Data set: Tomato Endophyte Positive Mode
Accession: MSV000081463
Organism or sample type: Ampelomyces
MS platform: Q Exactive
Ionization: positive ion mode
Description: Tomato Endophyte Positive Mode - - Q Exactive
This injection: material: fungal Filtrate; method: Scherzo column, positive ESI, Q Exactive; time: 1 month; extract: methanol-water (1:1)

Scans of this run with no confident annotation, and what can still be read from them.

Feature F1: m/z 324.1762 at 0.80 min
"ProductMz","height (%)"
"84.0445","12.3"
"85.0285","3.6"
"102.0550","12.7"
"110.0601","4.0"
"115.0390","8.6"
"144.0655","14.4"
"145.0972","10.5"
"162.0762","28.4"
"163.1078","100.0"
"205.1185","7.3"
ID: C12H26N3O7+; most likely C12H25N3O7 as [M+H]+. No structure assigned. Likely class: Organooxygen compounds.
Candidates for C12H25N3O7 [M+H]+, with the chance of each: 4-O-(6-Amino-6-deoxy-glucopyranosyl)-2-deoxy-streptamine, NCC1OC(OC2C(N)CC(N)C(O)C2O)C(O)C(O)C1O (0.27) | Paromamine, NC1CC(N)C(OC2OC(CO)C(O)C(O)C2N)C(O)C1O (0.21) | Tobramycin, fragment AB or degraded, NC1CC(N)C(OC2OC(CO)C(O)C(N)C2O)C(O)C1O (0.10) | not listed (0.42)
Peak formulas, by exact mass: m/z 84.0445 C4H6NO+ | m/z 102.0550 C4H8NO2+ | m/z 115.0390 C5H7O3+ | m/z 144.0655 C6H10NO3+ loss of C6H16N2O4 | m/z 145.0972 C6H13N2O2+ loss of C6H13NO5 | m/z 162.0762 C6H12NO4+ loss of C6H14N2O3 | m/z 163.1078 C6H15N2O3+ loss of C6H11NO4 | m/z 205.1185 C8H17N2O4+ loss of C4H9NO3

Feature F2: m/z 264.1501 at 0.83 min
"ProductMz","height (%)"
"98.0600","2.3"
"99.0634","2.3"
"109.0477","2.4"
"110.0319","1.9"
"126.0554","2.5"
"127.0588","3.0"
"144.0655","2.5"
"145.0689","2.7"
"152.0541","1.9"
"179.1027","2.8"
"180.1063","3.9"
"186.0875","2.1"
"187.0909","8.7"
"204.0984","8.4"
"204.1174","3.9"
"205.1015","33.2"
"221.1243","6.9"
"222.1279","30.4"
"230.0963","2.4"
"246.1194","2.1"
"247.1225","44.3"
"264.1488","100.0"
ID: Ion formula probably C8H19N6O4+. What was isolated is the M+1 isotope of that ion.

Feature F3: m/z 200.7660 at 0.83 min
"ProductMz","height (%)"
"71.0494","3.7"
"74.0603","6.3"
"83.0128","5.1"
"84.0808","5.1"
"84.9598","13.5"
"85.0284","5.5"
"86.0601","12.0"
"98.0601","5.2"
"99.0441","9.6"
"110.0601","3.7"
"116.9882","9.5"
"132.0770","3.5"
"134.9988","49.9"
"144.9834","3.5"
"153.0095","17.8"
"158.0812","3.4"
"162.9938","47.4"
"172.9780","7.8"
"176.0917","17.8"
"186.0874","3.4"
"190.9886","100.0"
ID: Formula: undetermined. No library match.

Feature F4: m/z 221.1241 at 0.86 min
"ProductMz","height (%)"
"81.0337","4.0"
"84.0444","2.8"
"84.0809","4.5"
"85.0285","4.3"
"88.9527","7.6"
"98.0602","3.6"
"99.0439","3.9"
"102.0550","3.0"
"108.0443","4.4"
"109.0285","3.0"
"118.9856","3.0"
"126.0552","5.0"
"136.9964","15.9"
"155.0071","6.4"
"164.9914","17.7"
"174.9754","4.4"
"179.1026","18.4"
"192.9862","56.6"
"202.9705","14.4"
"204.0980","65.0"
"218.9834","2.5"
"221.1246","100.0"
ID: Tentatively 1D-3-amino-1-guanidino-1,3-dideoxy-scyllo-inositol, N=C(N)NC1C(O)C(N)C(O)C(O)C1O or a related isomer (C7H16N4O4, [M+H]+).

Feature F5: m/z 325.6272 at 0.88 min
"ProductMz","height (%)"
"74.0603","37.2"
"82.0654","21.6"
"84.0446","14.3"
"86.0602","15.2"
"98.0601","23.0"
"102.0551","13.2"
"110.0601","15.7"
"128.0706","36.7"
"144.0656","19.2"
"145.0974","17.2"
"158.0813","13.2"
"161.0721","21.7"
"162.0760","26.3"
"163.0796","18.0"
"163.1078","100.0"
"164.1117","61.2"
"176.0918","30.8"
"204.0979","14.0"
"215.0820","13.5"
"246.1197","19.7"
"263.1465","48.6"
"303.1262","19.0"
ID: Low-mass fragments fit 110.0601 C6H8NO+, 102.0551 C4H8NO2+, 98.0601 C5H8NO+, 86.0602 C4H8NO+, 84.0446 C4H6NO+, 82.0654 C5H8N+, 74.0603 C3H8NO+. Formula: undetermined. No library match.

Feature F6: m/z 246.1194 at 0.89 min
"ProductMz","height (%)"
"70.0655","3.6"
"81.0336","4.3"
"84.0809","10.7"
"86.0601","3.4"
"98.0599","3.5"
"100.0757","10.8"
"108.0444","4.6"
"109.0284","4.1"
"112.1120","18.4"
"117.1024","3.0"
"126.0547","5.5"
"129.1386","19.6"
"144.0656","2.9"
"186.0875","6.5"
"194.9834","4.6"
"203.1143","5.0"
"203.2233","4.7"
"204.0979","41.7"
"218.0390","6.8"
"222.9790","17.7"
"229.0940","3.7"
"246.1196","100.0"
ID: Mass differences fit HNCO to 203.1143. Low-mass fragments fit 126.0547 C6H8NO2+, 117.1024 C5H13N2O+, 112.1120 C7H14N+, 109.0284 C6H5O2+, 108.0444 C6H6NO+, 100.0757 C5H10NO+, 98.0599 C5H8NO+, 86.0601 C4H8NO+, 81.0336 C5H5O+. Formula: undetermined. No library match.

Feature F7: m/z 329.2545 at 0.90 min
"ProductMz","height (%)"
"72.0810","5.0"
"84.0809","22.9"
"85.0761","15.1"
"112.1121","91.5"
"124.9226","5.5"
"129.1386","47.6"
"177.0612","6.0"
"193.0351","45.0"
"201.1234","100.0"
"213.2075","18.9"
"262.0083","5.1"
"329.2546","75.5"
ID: Ion formula probably C16H33N4O3+.
Peak formulas, by exact mass: m/z 72.0810 C4H10N+ | m/z 84.0809 C5H10N+ | m/z 85.0761 C4H9N2+ | m/z 112.1121 C7H14N+ | m/z 129.1386 C7H17N2+ | m/z 201.1234 C9H17N2O3+ loss of C7H16N2 | m/z 213.2075 C11H25N4+ loss of C5H8O3 | m/z 329.2546 C16H33N4O3+ precursor

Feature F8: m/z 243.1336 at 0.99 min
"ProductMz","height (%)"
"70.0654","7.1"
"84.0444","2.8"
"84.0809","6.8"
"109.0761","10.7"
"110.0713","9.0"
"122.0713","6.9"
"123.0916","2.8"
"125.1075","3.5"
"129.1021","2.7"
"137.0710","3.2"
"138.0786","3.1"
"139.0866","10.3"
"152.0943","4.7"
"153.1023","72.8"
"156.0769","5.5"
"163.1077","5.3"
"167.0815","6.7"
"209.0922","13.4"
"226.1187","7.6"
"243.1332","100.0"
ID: Ion formula probably C11H19N2O4+.
Peak formulas, by exact mass: m/z 70.0654 C4H8N+ loss of C7H11NO4 | m/z 84.0809 C5H10N+ loss of C6H9NO4 | m/z 109.0761 C6H9N2+ loss of C5H10O4 | m/z 125.1075 C7H13N2+ loss of C4H6O4 | m/z 137.0710 C7H9N2O+ loss of C4H10O3 | m/z 139.0866 C7H11N2O+ loss of C4H8O3 | m/z 153.1023 C8H13N2O+ loss of C3H6O3 | m/z 163.1077 C6H15N2O3+ loss of C5H4O | m/z 167.0815 C8H11N2O2+ loss of C3H8O2 | m/z 209.0922 C10H13N2O3+ loss of CH6O | m/z 243.1332 C11H19N2O4+ precursor

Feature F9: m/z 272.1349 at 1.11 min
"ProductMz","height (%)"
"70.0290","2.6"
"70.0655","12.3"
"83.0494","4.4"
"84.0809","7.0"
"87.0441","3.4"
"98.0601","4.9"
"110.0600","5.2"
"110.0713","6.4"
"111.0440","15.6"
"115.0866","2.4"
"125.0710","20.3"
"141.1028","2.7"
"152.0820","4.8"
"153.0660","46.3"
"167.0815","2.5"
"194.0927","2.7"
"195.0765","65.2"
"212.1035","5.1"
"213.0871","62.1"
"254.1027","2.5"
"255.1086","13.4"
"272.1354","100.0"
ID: C10H18N5O4+; most likely C10H17N5O4 as [M+H]+. No structure assigned. Likely class: Carboxylic acids and derivatives.
Candidates for C10H17N5O4 [M+H]+, with the chance of each: cyclo(L-arginyl-aspartyl), N=C(N)NCCCC1NC(=O)C(CC(=O)O)NC1=O (0.30) | not listed (0.70)
Peak formulas, by exact mass: m/z 70.0290 C3H4NO+ | m/z 70.0655 C4H8N+ | m/z 83.0494 C5H7O+ loss of C5H11N5O3 | m/z 84.0809 C5H10N+ loss of C5H8N4O4 | m/z 87.0441 C4H7O2+ loss of C6H11N5O2 | m/z 98.0601 C5H8NO+ loss of C5H10N4O3 | m/z 110.0600 C6H8NO+ loss of C4H10N4O3 | m/z 110.0713 C5H8N3+ loss of C5H10N2O4 | m/z 111.0440 C6H7O2+ loss of C4H11N5O2 | m/z 125.0710 C6H9N2O+ loss of C4H9N3O3 | m/z 141.1028 C7H13N2O+ loss of C3H5N3O3 | m/z 152.0820 C7H10N3O+ loss of C3H8N2O3 | m/z 153.0660 C7H9N2O2+ loss of C3H9N3O2 | m/z 194.0927 C9H12N3O2+ loss of CH6N2O2 | m/z 195.0765 C9H11N2O3+ loss of CH7N3O | m/z 212.1035 C9H14N3O3+ loss of CH4N2O | m/z 213.0871 C9H13N2O4+ loss of CH5N3 | m/z 255.1086 C10H15N4O4+ loss of NH3 | m/z 272.1354 C10H18N5O4+ precursor

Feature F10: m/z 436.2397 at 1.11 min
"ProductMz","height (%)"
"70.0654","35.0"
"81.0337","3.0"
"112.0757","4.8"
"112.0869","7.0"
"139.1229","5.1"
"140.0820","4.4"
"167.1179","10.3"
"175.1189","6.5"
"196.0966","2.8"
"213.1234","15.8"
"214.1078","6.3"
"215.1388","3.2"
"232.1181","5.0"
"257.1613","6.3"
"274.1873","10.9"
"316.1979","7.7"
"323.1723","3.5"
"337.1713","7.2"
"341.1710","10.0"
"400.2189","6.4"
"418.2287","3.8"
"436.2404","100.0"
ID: Mass differences fit H2O to 418.2287, 2 H2O to 400.2189, C6H10O5 to 274.1873. Tentative formulas, best first: C17H34N5O8+ (score 0.61, explains 100%). If right, neutral C17H33N5O8, [M+H]+. Assuming C17H34N5O8+: main product ions: 418.2287 C17H32N5O7+, 400.2189 C17H30N5O6+, 341.1710 C16H25N2O6+, 337.1713 C12H25N4O7+, 323.1723 C15H23N4O4+, 316.1979 C13H26N5O4+, 274.1873 C11H24N5O3+, 257.1613 C11H21N4O3+, 232.1181 C10H18NO5+, 215.1388 C10H19N2O3+, 214.1078 C10H16NO4+, 213.1234 C10H17N2O3+, 196.0966 C10H14NO3+, 175.1189 C6H15N4O2+, 167.1179 C9H15N2O+, 140.0820 C6H10N3O+, 139.1229 C8H15N2+, 112.0869 C5H10N3+, 112.0757 C6H10NO+, 81.0337 C5H5O+, 70.0654 C4H8N+. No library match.

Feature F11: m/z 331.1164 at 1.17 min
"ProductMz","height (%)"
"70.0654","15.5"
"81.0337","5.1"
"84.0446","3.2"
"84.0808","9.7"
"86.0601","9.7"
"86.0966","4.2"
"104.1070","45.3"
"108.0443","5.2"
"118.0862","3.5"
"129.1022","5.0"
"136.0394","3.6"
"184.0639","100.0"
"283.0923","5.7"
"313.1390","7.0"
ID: Low-mass fragments fit 108.0443 C6H6NO+, 104.1070 C5H14NO+, 86.0601 C4H8NO+, 84.0808 C5H10N+, 81.0337 C5H5O+, 70.0654 C4H8N+. Possible markers: 104.1070 (choline), 70.0654 (proline immonium). Formula: undetermined. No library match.

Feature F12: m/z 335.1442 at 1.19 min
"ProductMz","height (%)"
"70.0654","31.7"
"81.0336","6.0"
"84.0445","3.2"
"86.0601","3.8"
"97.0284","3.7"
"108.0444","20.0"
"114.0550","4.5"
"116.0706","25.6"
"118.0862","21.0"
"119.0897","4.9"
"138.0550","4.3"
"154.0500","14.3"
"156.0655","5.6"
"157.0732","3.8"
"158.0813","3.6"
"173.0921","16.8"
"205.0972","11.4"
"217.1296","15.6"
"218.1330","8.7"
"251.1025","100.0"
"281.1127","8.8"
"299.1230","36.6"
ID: C13H23N2O8+; most likely C13H22N2O8 as [M+H]+. No structure assigned.
Candidates for C13H22N2O8 [M+H]+, with the chance of each: O=C(CNCC(=O)N1CCCC1C(=O)O)C(O)C(O)C(O)CO (in silico) (0.17) | not listed (0.83)
Peak formulas, by exact mass: m/z 70.0654 C4H8N+ | m/z 81.0336 C5H5O+ | m/z 108.0444 C6H6NO+ | m/z 114.0550 C5H8NO2+ | m/z 116.0706 C5H10NO2+ | m/z 118.0862 C5H12NO2+ | m/z 138.0550 C7H8NO2+ loss of C6H15NO6 | m/z 154.0500 C7H8NO3+ loss of C6H15NO5 | m/z 156.0655 C7H10NO3+ loss of C6H13NO5 | m/z 173.0921 C7H13N2O3+ loss of C6H10O5 | m/z 205.0972 C11H13N2O2+ loss of C2H10O6 | m/z 251.1025 C12H15N2O4+ loss of CH8O4 | m/z 281.1127 C13H17N2O5+ loss of 3 H2O | m/z 299.1230 C13H19N2O6+ loss of 2 H2O

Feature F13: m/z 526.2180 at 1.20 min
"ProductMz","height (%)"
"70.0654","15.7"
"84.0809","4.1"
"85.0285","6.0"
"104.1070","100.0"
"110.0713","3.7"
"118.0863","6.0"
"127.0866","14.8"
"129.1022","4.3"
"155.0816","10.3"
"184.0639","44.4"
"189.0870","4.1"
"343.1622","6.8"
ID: Low-mass fragments fit 155.0816 C7H11N2O2+, 127.0866 C6H11N2O+, 118.0863 C5H12NO2+, 104.1070 C5H14NO+, 85.0285 C4H5O2+, 70.0654 C4H8N+. Possible markers: 104.1070 (choline), 70.0654 (proline immonium). Tentative formulas, best first: C27H32N3O8+ (score 0.31, explains 97%). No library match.

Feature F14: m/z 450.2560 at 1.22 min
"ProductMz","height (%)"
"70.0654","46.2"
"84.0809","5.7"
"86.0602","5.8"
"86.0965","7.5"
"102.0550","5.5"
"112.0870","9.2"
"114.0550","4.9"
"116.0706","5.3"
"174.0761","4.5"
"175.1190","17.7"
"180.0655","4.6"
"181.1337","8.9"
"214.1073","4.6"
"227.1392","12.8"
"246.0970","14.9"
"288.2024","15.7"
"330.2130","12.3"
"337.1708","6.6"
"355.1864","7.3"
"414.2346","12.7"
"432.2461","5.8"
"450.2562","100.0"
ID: C18H36N5O8+; most likely C18H35N5O8 as [M+H]+. No structure assigned. Likely class: Carboxylic acids and derivatives.
Peak formulas, by exact mass: m/z 70.0654 C4H8N+ | m/z 84.0809 C5H10N+ | m/z 86.0602 C4H8NO+ | m/z 86.0965 C5H12N+ | m/z 102.0550 C4H8NO2+ | m/z 112.0870 C5H10N3+ | m/z 114.0550 C5H8NO2+ | m/z 116.0706 C5H10NO2+ | m/z 174.0761 C7H12NO4+ | m/z 175.1190 C6H15N4O2+ | m/z 180.0655 C9H10NO3+ | m/z 181.1337 C10H17N2O+ | m/z 214.1073 C10H16NO4+ | m/z 227.1392 C11H19N2O3+ | m/z 246.0970 C10H16NO6+ | m/z 288.2024 C12H26N5O3+ loss of C6H10O5 | m/z 330.2130 C14H28N5O4+ loss of C4H8O4 | m/z 337.1708 C12H25N4O7+ loss of C6H11NO | m/z 355.1864 C17H27N2O6+ loss of CH9N3O2 | m/z 414.2346 C18H32N5O6+ loss of 2 H2O | m/z 432.2461 C18H34N5O7+ loss of H2O | m/z 450.2562 C18H36N5O8+ precursor

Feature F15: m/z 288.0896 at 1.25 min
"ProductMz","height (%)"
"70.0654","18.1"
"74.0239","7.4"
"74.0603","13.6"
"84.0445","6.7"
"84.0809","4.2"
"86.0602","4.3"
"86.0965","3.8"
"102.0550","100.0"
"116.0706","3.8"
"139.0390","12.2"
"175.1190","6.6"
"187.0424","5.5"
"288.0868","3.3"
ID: Low-mass fragments fit 139.0390 C7H7O3+, 102.0550 C4H8NO2+, 84.0445 C4H6NO+, 74.0603 C3H8NO+, 74.0239 C2H4NO2+, 70.0654 C4H8N+. Possible markers: 70.0654 (proline immonium). Tentative formulas, best first: C12H18NO5S+ (score 0.29, explains 84%). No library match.

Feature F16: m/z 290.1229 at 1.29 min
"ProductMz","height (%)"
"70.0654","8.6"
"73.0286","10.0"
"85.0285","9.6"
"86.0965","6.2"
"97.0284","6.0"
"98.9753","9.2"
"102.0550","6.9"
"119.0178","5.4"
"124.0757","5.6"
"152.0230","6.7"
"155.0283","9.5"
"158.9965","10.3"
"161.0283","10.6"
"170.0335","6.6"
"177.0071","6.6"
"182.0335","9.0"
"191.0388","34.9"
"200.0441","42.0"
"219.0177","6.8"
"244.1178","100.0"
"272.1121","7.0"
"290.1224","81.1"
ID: Ion formula probably C12H20NO7+.
Peak formulas, by exact mass: m/z 70.0654 C4H8N+ | m/z 73.0286 C3H5O2+ | m/z 85.0285 C4H5O2+ | m/z 86.0965 C5H12N+ | m/z 97.0284 C5H5O2+ loss of C7H15NO5 | m/z 102.0550 C4H8NO2+ loss of C8H12O5 | m/z 124.0757 C7H10NO+ loss of C5H10O6 | m/z 244.1178 C11H18NO5+ loss of CH2O2 | m/z 272.1121 C12H18NO6+ loss of H2O | m/z 290.1224 C12H20NO7+ precursor

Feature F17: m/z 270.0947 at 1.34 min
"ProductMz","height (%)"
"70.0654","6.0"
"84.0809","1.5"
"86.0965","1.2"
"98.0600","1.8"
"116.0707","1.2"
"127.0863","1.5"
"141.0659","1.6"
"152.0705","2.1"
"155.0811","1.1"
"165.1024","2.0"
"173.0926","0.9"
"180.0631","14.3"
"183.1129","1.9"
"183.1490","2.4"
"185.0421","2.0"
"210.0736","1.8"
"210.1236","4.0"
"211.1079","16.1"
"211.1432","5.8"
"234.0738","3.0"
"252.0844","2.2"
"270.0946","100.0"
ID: Ion formula probably C10H17NNaO6+.
Peak formulas, by exact mass: m/z 70.0654 C4H8N+ | m/z 84.0809 C5H10N+ loss of C5H7NaO6 | m/z 86.0965 C5H12N+ loss of C5H5NaO6 | m/z 98.0600 C5H8NO+ loss of C5H9NaO5 | m/z 116.0707 C5H10NO2+ loss of C5H7NaO4 | m/z 152.0705 C8H10NO2+ loss of C2H7NaO4 | m/z 180.0631 C7H11NNaO3+ loss of C3H6O3 | m/z 185.0421 C6H10NaO5+ loss of C4H7NO | m/z 210.0736 C8H13NNaO4+ loss of C2H4O2 | m/z 252.0844 C10H15NNaO5+ loss of H2O | m/z 270.0946 C10H17NNaO6+ precursor

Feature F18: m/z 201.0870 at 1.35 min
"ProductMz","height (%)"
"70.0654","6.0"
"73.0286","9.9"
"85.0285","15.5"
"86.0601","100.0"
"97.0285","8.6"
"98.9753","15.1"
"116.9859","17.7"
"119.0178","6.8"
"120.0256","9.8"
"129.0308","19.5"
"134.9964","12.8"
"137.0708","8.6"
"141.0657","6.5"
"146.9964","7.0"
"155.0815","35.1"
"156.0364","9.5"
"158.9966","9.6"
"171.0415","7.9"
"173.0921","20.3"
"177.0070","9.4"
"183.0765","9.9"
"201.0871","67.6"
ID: C8H13N2O4+; most likely C8H12N2O4 as [M+H]+. No structure assigned. Likely class: Carboxylic acids and derivatives.
Candidates for C8H12N2O4 [M+H]+, with the chance of each: O=C1C(CO)N=C(O)C2CC(O)CN12 (0.15) | not listed (0.85)
Peak formulas, by exact mass: m/z 70.0654 C4H8N+ loss of C4H5NO4 | m/z 73.0286 C3H5O2+ loss of C5H8N2O2 | m/z 85.0285 C4H5O2+ loss of C4H8N2O2 | m/z 86.0601 C4H8NO+ loss of C4H5NO3 | m/z 97.0285 C5H5O2+ loss of C3H8N2O2 | m/z 137.0708 C7H9N2O+ loss of CH2O2 + H2O | m/z 141.0657 C6H9N2O2+ loss of C2H4O2 | m/z 155.0815 C7H11N2O2+ loss of CH2O2 | m/z 173.0921 C7H13N2O3+ loss of CO | m/z 183.0765 C8H11N2O3+ loss of H2O | m/z 201.0871 C8H13N2O4+ precursor

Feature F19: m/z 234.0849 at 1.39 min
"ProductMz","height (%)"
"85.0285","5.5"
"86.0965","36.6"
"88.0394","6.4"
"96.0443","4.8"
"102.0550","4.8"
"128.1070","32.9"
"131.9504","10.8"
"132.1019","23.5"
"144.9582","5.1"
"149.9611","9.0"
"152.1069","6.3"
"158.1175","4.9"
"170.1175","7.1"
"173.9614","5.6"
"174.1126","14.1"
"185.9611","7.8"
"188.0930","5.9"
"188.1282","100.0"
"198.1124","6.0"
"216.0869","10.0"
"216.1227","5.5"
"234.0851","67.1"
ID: The ion is C9H13N3NaO3+. Another ion of the same compound would help confirm this. Much of the strong signal is not assigned to this ion.

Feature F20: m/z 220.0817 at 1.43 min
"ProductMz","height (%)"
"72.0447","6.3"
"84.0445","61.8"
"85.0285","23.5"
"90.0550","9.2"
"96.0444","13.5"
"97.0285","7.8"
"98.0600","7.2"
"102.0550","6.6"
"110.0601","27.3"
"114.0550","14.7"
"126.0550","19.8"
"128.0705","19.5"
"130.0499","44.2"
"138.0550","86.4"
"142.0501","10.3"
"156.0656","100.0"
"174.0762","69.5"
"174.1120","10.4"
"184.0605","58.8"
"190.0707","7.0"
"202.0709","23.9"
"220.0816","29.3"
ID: C8H14NO6+; most likely C8H13NO6 as [M+H]+. No structure assigned. Likely class: Carboxylic acids and derivatives.
Peak formulas, by exact mass: m/z 72.0447 C3H6NO+ loss of C5H8O5 | m/z 84.0445 C4H6NO+ loss of C4H8O5 | m/z 85.0285 C4H5O2+ loss of C4H9NO4 | m/z 90.0550 C3H8NO2+ loss of C5H6O4 | m/z 96.0444 C5H6NO+ loss of C3H8O5 | m/z 97.0285 C5H5O2+ loss of C3H9NO4 | m/z 98.0600 C5H8NO+ loss of C3H6O5 | m/z 102.0550 C4H8NO2+ loss of C4H6O4 | m/z 110.0601 C6H8NO+ loss of C2H6O5 | m/z 114.0550 C5H8NO2+ loss of C3H6O4 | m/z 126.0550 C6H8NO2+ loss of C2H6O4 | m/z 128.0705 C6H10NO2+ loss of C2H4O4 | m/z 130.0499 C5H8NO3+ loss of C3H6O3 | m/z 138.0550 C7H8NO2+ loss of CH6O4 | m/z 142.0501 C6H8NO3+ loss of C2H6O3 | m/z 156.0656 C7H10NO3+ loss of CH2O2 + H2O | m/z 174.0762 C7H12NO4+ loss of CH2O2 | m/z 184.0605 C8H10NO4+ loss of 2 H2O | m/z 190.0707 C7H12NO5+ loss of CH2O | m/z 202.0709 C8H12NO5+ loss of H2O | m/z 220.0816 C8H14NO6+ precursor

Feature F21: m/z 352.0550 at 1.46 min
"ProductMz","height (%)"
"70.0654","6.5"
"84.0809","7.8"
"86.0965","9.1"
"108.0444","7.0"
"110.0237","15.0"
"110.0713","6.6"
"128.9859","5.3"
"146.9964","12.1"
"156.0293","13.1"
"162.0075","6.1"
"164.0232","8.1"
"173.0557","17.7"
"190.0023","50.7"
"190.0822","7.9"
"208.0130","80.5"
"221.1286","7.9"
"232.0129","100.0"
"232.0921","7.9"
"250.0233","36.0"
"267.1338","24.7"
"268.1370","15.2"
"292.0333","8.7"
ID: Mass differences fit C6H10O5 to 190.0023. Low-mass fragments fit 173.0557 C6H9N2O4+, 156.0293 C6H6NO4+, 110.0713 C5H8N3+, 110.0237 C5H4NO2+, 108.0444 C6H6NO+, 86.0965 C5H12N+, 84.0809 C5H10N+, 70.0654 C4H8N+. Formula: undetermined. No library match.

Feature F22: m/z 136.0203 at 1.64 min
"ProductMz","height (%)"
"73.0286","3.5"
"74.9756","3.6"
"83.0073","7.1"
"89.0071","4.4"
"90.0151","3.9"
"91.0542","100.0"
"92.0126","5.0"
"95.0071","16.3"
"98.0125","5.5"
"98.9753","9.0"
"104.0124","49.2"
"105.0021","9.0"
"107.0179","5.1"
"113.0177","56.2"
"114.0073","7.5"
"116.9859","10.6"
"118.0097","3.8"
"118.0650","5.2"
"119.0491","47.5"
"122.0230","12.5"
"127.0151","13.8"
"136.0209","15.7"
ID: Formula: undetermined. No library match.
